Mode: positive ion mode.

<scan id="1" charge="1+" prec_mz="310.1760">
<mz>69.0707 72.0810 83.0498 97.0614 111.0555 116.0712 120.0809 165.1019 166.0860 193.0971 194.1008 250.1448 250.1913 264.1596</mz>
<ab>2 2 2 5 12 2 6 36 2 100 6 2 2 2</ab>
<ann>"" "" "" "" "C5H7N2O+ (C10H17NO3 lost)" "" "C8H10N+ (C7H14N2O4 lost)" "C9H13N2O+ (C6H11NO3 lost)" "" "C10H13N2O2+ (C5H11NO2 lost)" "" "" "" ""</ann>
</scan>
Ion C15H24N3O4+, likely [M+H]+ of C15H23N3O4; structure open. Confidence 0.82. RT = 441 s

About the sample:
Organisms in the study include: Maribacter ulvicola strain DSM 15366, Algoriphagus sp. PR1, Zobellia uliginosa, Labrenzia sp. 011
Preparation in this study: Cultures in marine broth; SPE extraction eluted with 20, 50 and 100% methanol; analysed by high-resolution ESI LC-MS/MS.
Medium: marine broth
Extract: SPE with methanol steps (20, 50, 100%)
Data set: SPE extracts of four marine bacteria cultured in marine broth
Keywords: Marine bacteria
MassIVE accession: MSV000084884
